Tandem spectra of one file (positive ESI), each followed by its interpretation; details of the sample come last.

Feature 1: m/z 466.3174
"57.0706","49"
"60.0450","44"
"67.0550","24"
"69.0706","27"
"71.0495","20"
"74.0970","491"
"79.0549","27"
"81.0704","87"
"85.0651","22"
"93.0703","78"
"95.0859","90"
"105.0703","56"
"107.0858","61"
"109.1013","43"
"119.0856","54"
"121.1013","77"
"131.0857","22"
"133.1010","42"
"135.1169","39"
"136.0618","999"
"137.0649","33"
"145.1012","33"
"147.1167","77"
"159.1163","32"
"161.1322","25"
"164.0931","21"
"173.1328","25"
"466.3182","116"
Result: Small ions: 119.0856 C9H11+, 107.0858 C8H11+, 105.0703 C8H9+, 95.0859 C7H11+, 93.0703 C7H9+, 81.0704 C6H9+, 74.0970 C4H12N+. No confident formula. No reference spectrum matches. RT 449 s.

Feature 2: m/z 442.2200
"57.0705","83" [C4H9+]
"60.0451","159" [C2H6NO+]
"69.0705","71" [C5H9+]
"74.0970","999" [C4H12N+]
"81.0704","168" [C6H9+]
"93.0703","131" [C7H9+]
"95.0859","168" [C7H11+]
"105.0702","98" [C8H9+]
"107.0858","207" [C8H11+]
"109.1014","178" [C8H13+]
"119.0857","117" [C9H11+]
"121.1013","117"
"131.0854","114"
"133.1012","196"
"136.0618","171"
"143.0847","62"
"145.1012","115"
"147.0803","88" [C10H11O+]
"147.1168","91"
"157.1017","77"
"159.1169","107"
"169.1008","58" [C13H13+]
"171.1170","87"
"173.1325","61"
"183.1173","85" [C14H15+]
"195.1162","57" [C15H15+]
"197.1316","70"
"209.1325","76" [C16H17+]
"211.1483","90" [C16H19+]
"217.9532","68"
"251.1786","145"
"253.1943","116"
"267.1743","58" [C19H23O+]
"269.1892","121"
"315.0826","101"
"371.1844","148" [C20H28NaO5+ (loss of C3H5NO)]
Result: Ion formula probably C23H33NNaO6+. This ion alone may not settle the call. RT 451 s.

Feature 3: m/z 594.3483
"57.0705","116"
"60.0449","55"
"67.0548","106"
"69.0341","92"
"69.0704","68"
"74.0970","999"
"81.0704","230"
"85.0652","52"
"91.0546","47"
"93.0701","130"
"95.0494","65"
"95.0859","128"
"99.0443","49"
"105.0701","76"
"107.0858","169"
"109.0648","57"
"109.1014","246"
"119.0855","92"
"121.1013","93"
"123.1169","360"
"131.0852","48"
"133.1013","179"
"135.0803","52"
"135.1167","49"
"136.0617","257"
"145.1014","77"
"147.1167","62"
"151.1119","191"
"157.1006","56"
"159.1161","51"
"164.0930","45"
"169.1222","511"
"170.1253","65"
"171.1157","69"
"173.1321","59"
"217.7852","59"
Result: Ranked ion formulas (unconfirmed): C28H52NO12+, score 0.66. Assuming C28H52NO12+: assigned ions: 169.1222 C10H17O2+, 151.1119 C10H15O+, 135.0803 C9H11O+, 119.0855 C9H11+, 109.1014 C8H13+, 109.0648 C7H9O+, 107.0858 C8H11+, 105.0701 C8H9+, 99.0443 C5H7O2+, 95.0859 C7H11+, 95.0494 C6H7O+, 93.0701 C7H9+, 91.0546 C7H7+, 85.0652 C5H9O+, 81.0704 C6H9+, 69.0704 C5H9+, 69.0341 C4H5O+, 67.0548 C5H7+, 57.0705 C4H9+. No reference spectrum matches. RT 451 s.

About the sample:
Source given for the study: environmental samples
Acquired on: Q Exactive HF
Preparation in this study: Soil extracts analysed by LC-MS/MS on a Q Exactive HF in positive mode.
Setting: forest
Method: positive mode LC-MS/MS, Q Exactive HF
Material: forest soil
Project: Tuebingen Forest Soil Meta-Metabolome
